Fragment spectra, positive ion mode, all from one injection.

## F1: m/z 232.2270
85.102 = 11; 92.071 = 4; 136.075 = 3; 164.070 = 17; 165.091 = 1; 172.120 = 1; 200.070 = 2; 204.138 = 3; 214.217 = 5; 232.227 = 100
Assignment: Best ion formula, uncertain: C13H30NO2+. RT = 478 s

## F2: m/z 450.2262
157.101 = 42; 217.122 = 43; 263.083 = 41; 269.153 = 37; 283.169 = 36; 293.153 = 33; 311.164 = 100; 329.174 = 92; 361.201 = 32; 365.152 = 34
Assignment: Reads as calcium adduct ion (CaC18H38N2O8+). (p = 0.58). RT = 435 s

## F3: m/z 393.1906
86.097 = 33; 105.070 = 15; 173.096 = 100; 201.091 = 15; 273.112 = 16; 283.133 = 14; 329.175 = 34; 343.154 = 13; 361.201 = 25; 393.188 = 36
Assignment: Losses from the precursor: CH2O2 + H2O to 329.175. Fragments with one fitting formula: 105.070 C8H9+, 86.097 C5H12N+. No formula scored well. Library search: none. RT = 415 s

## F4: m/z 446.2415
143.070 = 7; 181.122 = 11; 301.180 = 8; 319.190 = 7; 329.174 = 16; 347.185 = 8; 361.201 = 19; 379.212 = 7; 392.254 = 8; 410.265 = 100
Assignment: Losses from the precursor: HCl to 410.265. Fragments with one fitting formula: 143.070 C7H11O3+. No formula scored well. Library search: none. RT = 416 s

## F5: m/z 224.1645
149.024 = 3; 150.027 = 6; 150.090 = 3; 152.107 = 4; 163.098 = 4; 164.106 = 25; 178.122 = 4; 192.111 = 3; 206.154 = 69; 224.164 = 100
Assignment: The ion is C13H22NO2+. This scan alone may not settle the call. (p = 0.97). RT = 475 s.
Peak assignments: 152.107 = C9H14NO+ (loss of C4H8O); 206.154 = C13H20NO+ (loss of H2O); 224.164 = C13H22NO2+ precursor

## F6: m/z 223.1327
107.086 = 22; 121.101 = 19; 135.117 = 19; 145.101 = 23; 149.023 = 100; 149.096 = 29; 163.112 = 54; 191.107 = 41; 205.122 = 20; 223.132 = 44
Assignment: The ion is C13H19O3+. (p = 1.00). RT = 480 s.
Peak assignments: 107.086 = C8H11+ (loss of C5H8O3); 121.101 = C9H13+ (loss of C4H6O3); 135.117 = C10H15+ (loss of C3H4O3); 145.101 = C11H13+ (loss of C2H6O3); 149.096 = C10H13O+ (loss of C3H6O2); 163.112 = C11H15O+ (loss of C2H4O2); 191.107 = C12H15O2+ (loss of CH4O); 205.122 = C13H17O2+ (loss of H2O); 223.132 = C13H19O3+ precursor

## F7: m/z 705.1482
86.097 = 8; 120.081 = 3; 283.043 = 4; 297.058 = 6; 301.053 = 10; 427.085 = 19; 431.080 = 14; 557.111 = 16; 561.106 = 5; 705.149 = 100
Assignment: Fragments with one fitting formula: 86.097 C5H12N+. No formula scored well. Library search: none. RT = 465 s

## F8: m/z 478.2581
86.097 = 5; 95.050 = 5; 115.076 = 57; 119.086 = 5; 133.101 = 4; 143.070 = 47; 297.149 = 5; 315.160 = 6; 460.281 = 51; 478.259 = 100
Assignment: Fragments with one fitting formula: 143.070 C7H11O3+, 133.101 C10H13+, 119.086 C9H11+, 115.076 C6H11O2+, 95.050 C6H7O+, 86.097 C5H12N+. No formula scored well. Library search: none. RT = 470 s

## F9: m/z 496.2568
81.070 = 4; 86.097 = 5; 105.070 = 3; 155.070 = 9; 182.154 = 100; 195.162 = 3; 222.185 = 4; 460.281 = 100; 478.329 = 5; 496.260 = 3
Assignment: Losses from the precursor: HCl to 460.281. Fragments with one fitting formula: 155.070 C8H11O3+, 86.097 C5H12N+. No formula scored well. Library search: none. RT = 459 s

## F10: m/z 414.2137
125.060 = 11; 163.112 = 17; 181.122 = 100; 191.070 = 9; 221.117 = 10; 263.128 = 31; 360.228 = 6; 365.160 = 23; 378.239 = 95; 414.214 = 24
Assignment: Losses from the precursor: HCl to 378.239. Fragments with one fitting formula: 163.112 C11H15O+, 125.060 C7H9O2+. No formula scored well. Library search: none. RT = 426 s

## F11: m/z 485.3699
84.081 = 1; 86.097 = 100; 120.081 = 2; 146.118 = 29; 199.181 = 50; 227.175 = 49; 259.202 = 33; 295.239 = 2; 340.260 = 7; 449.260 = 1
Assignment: [M+H]+ of C25H48N4O5; a weak lead is COC(=O)C(CC(C)C)NC(=O)C(CC(C)C)NC(=O)C(CC(C)C)NC(=O)C(N)CC(C)C or something close to it. Likely class: Polypeptides. (p = 0.51). RT = 433 s.
Peak assignments: 86.097 = C5H12N+; 146.118 = C7H16NO2+; 199.181 = C11H23N2O+; 227.175 = C12H23N2O2+; 259.202 = C13H27N2O3+; 340.260 = C18H34N3O3+ (loss of C7H15NO2)
Chance of each structure for C25H48N4O5 [M+H]+: COC(=O)C(CC(C)C)NC(=O)C(CC(C)C)NC(=O)C(CC(C)C)NC(=O)C(N)CC(C)C 0.34; not listed 0.66

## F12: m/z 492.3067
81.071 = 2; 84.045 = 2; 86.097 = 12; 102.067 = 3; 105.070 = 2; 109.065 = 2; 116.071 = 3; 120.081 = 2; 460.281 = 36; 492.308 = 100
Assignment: Best ion formula, uncertain: C26H42N3O6+. (p = 0.58). RT = 437 s.
Peak assignments: 81.071 = C6H9+; 84.045 = C4H6NO+; 86.097 = C5H12N+; 102.067 = C3H8N3O+; 105.070 = C8H9+; 109.065 = C7H9O+; 116.071 = C5H10NO2+; 460.281 = C25H38N3O5+ (loss of CH4O); 492.308 = C26H42N3O6+ precursor

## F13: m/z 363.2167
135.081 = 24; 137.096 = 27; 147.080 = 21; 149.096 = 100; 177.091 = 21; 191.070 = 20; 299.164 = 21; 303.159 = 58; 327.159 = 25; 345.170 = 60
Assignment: C21H31O5+; most likely C21H30O5 as [M+H]+. No structure assigned. (p = 0.72). RT = 430 s.
Peak assignments: 135.081 = C9H11O+; 137.096 = C9H13O+; 147.080 = C10H11O+; 149.096 = C10H13O+; 177.091 = C11H13O2+ (loss of C10H18O3); 191.070 = C11H11O3+ (loss of C10H20O2); 299.164 = C19H23O3+ (loss of C2H8O2); 303.159 = C18H23O4+ (loss of C3H8O)
Chance of each structure for C21H30O5 [M+H]+: CC12CCC(=O)C=C1CCC1C2C(=O)CC2(C)C1CCC2(O)C(O)CO 0.18; CC(C)=CC1C(C(=O)OC2CC(=O)C(CC(O)C=CCO)=C2C)C1(C)C 0.16; CC(C)=CC1C(C(=O)OC2CC(=O)C(CC=CC(O)CO)=C2C)C1(C)C 0.15; not listed 0.51

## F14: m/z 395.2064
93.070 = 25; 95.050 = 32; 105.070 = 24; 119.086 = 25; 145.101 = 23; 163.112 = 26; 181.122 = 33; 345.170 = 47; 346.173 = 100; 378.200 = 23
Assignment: C21H31O7+; most likely C21H30O7 as [M+H]+. No structure assigned. (p = 0.89). RT = 473 s.
Peak assignments: 93.070 = C7H9+; 95.050 = C6H7O+; 105.070 = C8H9+; 119.086 = C9H11+; 145.101 = C11H13+; 163.112 = C11H15O+; 181.122 = C11H17O2+; 345.170 = C20H25O5+ (loss of CH6O2)

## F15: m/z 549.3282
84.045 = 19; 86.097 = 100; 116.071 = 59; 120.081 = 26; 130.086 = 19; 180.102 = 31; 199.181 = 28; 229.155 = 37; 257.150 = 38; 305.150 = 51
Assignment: C28H45N4O7+; most likely C28H44N4O7 as [M+H]+. No structure assigned. Likely class: Polypeptides. (p = 0.87). RT = 403 s.
Peak assignments: 84.045 = C4H6NO+; 86.097 = C5H12N+; 116.071 = C5H10NO2+; 130.086 = C6H12NO2+; 180.102 = C10H14NO2+; 199.181 = C11H23N2O+; 229.155 = C11H21N2O3+; 257.150 = C12H21N2O4+; 305.150 = C16H21N2O4+

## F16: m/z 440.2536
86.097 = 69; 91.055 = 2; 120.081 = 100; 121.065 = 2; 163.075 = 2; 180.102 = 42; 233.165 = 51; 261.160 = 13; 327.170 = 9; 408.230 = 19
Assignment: [M+H]+ of C25H33N3O4; a weak lead is COC(=O)C(Cc1ccccc1)NC(=O)C(CC(C)C)NC(=O)C(N)Cc1ccccc1 or something close to it. (p = 0.52). RT = 399 s.
Peak assignments: 86.097 = C5H12N+; 180.102 = C10H14NO2+; 233.165 = C14H21N2O+; 261.160 = C15H21N2O2+ (loss of C10H13NO2); 327.170 = C19H23N2O3+ (loss of C6H11NO)
Chance of each structure for C25H33N3O4 [M+H]+: COC(=O)C(Cc1ccccc1)NC(=O)C(CC(C)C)NC(=O)C(N)Cc1ccccc1 0.24; COC(=O)C(Cc1ccccc1)NC(=O)C(Cc1ccccc1)NC(=O)C(N)CC(C)C (in silico) 0.06; not listed 0.70

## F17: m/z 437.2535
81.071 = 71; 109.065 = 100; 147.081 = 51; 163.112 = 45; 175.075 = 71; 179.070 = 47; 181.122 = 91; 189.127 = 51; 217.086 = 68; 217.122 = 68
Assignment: Fragments with one fitting formula: 163.112 C11H15O+, 109.065 C7H9O+, 81.071 C6H9+. No formula scored well. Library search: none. RT = 440 s

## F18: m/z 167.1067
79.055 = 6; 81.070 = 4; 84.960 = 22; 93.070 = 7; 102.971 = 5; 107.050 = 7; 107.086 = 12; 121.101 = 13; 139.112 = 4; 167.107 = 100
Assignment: The ion is C10H15O2+. (p = 1.00). RT = 429 s.
Peak assignments: 79.055 = C6H7+ (loss of C4H8O2); 81.070 = C6H9+ (loss of C4H6O2); 93.070 = C7H9+ (loss of C3H6O2); 107.050 = C7H7O+ (loss of C3H8O); 107.086 = C8H11+ (loss of C2H4O2); 121.101 = C9H13+ (loss of CH2O2); 139.112 = C9H15O+ (loss of CO); 167.107 = C10H15O2+ precursor

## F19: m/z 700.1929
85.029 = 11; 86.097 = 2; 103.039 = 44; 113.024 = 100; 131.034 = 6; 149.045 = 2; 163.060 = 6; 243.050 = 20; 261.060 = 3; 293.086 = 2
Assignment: C26H38NO21+; most likely C26H34O21 as [M+NH4]+. No structure assigned. Likely class: Carboxylic acids and derivatives. (p = 0.89). RT = 466 s.
Peak assignments: 85.029 = C4H5O2+; 103.039 = C4H7O3+; 113.024 = C5H5O3+; 131.034 = C5H7O4+; 163.060 = C6H11O5+; 243.050 = C10H11O7+

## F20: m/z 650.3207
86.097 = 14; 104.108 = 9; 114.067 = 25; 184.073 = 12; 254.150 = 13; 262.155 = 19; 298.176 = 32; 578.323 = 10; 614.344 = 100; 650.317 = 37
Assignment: Fragments with one fitting formula: 114.067 C4H8N3O+, 104.108 C5H14NO+, 86.097 C5H12N+. No formula scored well. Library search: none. RT = 467 s

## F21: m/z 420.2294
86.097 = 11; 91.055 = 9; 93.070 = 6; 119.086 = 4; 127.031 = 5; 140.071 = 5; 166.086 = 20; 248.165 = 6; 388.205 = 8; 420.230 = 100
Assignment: Losses from the precursor: CH4O to 388.205. Fragments with one fitting formula: 140.071 C7H10NO2+, 119.086 C9H11+, 93.070 C7H9+, 91.055 C7H7+, 86.097 C5H12N+. Candidate ion formulas, none certain: C23H35NO4P+, score 0.27. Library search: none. RT = 417 s

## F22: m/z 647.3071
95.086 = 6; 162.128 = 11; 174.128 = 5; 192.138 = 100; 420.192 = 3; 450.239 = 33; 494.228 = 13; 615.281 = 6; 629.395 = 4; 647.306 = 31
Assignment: C35H43N4O8+; most likely C35H42N4O8 as [M+H]+. No structure assigned. Likely class: Tetrapyrroles and derivatives. (p = 0.82). RT = 481 s.
Peak assignments: 95.086 = C7H11+; 162.128 = C11H16N+; 174.128 = C12H16N+; 192.138 = C12H18NO+; 450.239 = C26H32N3O4+ (loss of C9H11NO4); 494.228 = C27H32N3O6+ (loss of C8H11NO2); 615.281 = C34H39N4O7+ (loss of CH4O); 647.306 = C35H43N4O8+ precursor

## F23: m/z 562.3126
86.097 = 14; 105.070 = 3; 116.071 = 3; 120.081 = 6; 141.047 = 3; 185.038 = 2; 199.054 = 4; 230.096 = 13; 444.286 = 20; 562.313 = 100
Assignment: Fragments with one fitting formula: 116.071 C5H10NO2+, 105.070 C8H9+, 86.097 C5H12N+. No formula scored well. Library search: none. RT = 413 s

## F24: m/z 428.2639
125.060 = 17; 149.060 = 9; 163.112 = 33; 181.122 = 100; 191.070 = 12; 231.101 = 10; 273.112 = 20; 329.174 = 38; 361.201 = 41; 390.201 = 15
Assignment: C22H38NO7+; most likely C22H34O7 as [M+NH4]+. No structure assigned. (p = 0.86). RT = 482 s.
Peak assignments: 125.060 = C7H9O2+; 149.060 = C9H9O2+; 163.112 = C11H15O+; 181.122 = C11H17O2+; 191.070 = C11H11O3+; 231.101 = C14H15O3+ (loss of C8H23NO4); 329.174 = C20H25O4+ (loss of C2H13NO3); 361.201 = C21H29O5+ (loss of CH9NO2)

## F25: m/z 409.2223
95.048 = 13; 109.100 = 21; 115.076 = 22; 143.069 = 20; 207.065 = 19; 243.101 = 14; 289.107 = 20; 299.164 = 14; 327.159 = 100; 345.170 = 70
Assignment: Best ion formula, uncertain: C22H33O7+. (p = 0.65). RT = 427 s.
Peak assignments: 95.048 = C6H7O+; 115.076 = C6H11O2+; 207.065 = C11H11O4+; 327.159 = C20H23O4+ (loss of C2H10O3); 345.170 = C20H25O5+ (loss of C2H8O2)

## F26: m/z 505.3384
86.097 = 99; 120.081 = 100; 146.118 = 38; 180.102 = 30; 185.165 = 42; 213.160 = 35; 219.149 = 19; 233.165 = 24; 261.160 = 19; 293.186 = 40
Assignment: C27H45N4O5+; most likely C27H44N4O5 as [M+H]+. No structure assigned. Likely class: Polypeptides. (p = 0.99). RT = 421 s.
Peak assignments: 86.097 = C5H12N+; 146.118 = C7H16NO2+; 180.102 = C10H14NO2+; 185.165 = C10H21N2O+; 213.160 = C11H21N2O2+; 219.149 = C13H19N2O+; 233.165 = C14H21N2O+; 261.160 = C15H21N2O2+; 293.186 = C16H25N2O3+
Chance of each structure for C27H44N4O5 [M+H]+: COC(=O)C(Cc1ccccc1)NC(=O)C(CC(C)C)NC(=O)C(CC(C)C)NC(=O)C(N)C(C)C (in silico) 0.06; COC(=O)C(Cc1ccccc1)NC(=O)C(CC(C)C)NC(=O)C(NC(=O)C(N)CC(C)C)C(C)C (in silico) 0.04; not listed 0.90

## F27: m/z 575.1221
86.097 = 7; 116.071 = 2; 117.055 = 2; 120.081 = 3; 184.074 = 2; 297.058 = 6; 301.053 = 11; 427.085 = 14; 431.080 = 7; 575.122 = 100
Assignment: Fragments with one fitting formula: 117.055 C5H9O3+, 116.071 C5H10NO2+, 86.097 C5H12N+. No formula scored well. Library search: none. RT = 409 s

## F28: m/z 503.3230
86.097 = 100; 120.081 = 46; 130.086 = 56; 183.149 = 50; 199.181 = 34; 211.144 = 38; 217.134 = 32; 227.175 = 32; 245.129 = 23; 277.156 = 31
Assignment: Fragments with one fitting formula: 130.086 C6H12NO2+, 86.097 C5H12N+. Candidate ion formulas, none certain: C27H43N4O5+, score 0.10. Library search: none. RT = 406 s

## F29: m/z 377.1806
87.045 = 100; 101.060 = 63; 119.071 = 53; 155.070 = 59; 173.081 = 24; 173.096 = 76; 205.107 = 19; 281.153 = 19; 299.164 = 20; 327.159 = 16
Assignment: C17H29O9+; most likely C17H28O9 as [M+H]+. No structure assigned. (p = 0.86). RT = 449 s.
Peak assignments: 87.045 = C4H7O2+; 101.060 = C5H9O2+; 119.071 = C5H11O3+; 155.070 = C8H11O3+; 173.081 = C8H13O4+; 173.096 = C12H13O+; 205.107 = C9H17O5+ (loss of C8H12O4)
Chance of each structure for C17H28O9 [M+H]+: COC(=O)CC(C)OC(=O)CC(C)OC(=O)CC(C)OC(=O)CC(C)O (in silico) 0.06; COC(C)CC(=O)OC(C)CC(=O)OC(C)CC(=O)OC(C)CC(=O)O (in silico) 0.04; not listed 0.90

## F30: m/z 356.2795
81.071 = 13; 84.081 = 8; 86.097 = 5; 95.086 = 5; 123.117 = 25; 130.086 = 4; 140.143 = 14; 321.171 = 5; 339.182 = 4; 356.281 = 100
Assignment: C20H38NO4+; most likely C20H37NO4 as [M+H]+. No structure assigned. (p = 0.89). RT = 449 s.
Peak assignments: 81.071 = C6H9+; 84.081 = C5H10N+; 86.097 = C5H12N+; 95.086 = C7H11+; 123.117 = C9H15+; 130.086 = C6H12NO2+; 140.143 = C9H18N+; 356.281 = C20H38NO4+ precursor

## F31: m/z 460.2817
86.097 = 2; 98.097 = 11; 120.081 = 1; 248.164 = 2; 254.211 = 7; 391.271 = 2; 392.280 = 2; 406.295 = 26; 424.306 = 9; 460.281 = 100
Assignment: Losses from the precursor: HCl to 424.306. Fragments with one fitting formula: 98.097 C6H12N+, 86.097 C5H12N+. No formula scored well. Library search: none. RT = 416 s

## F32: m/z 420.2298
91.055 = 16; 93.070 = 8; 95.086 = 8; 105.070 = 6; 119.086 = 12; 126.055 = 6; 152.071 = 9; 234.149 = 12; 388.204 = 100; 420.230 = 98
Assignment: Losses from the precursor: CH4O to 388.204. Fragments with one fitting formula: 152.071 C8H10NO2+, 126.055 C6H8NO2+, 119.086 C9H11+, 105.070 C8H9+, 95.086 C7H11+, 93.070 C7H9+, 91.055 C7H7+. Candidate ion formulas, none certain: C23H35NO4P+, score 0.23. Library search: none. RT = 463 s

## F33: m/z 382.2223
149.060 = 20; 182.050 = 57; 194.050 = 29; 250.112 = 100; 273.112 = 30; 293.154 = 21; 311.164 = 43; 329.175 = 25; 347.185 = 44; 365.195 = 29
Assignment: C20H32NO6+; most likely C20H28O6 as [M+NH4]+. No structure assigned. RT = 437 s

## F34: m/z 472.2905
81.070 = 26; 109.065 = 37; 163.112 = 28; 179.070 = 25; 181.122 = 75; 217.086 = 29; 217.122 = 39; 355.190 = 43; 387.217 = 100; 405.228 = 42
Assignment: C24H42NO8+; most likely C24H38O8 as [M+NH4]+. No structure assigned. (p = 0.88). RT = 454 s.
Peak assignments: 81.070 = C6H9+; 109.065 = C7H9O+; 163.112 = C11H15O+; 179.070 = C10H11O3+; 181.122 = C11H17O2+; 217.086 = C13H13O3+; 217.122 = C14H17O2+; 355.190 = C22H27O4+ (loss of C2H15NO4); 387.217 = C23H31O5+ (loss of CH11NO3); 405.228 = C23H33O6+ (loss of CH9NO2)

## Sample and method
Source given for the study: Lingulodinium
MS platform: Q Exactive
Preparation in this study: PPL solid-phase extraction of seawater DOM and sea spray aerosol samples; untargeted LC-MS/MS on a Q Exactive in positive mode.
Study design: Environmental metabolomics of seawater dissolved organic matter and sea spray aerosol collected during a spring dinoflagellate red tide at a coastal pier. Samples were taken on successive days to follow changes over the bloom.
Sample metadata: material: seawater dissolved organic matter (PPL extracted); setting: coastal pier, red tide bloom; method: positive mode
Dataset: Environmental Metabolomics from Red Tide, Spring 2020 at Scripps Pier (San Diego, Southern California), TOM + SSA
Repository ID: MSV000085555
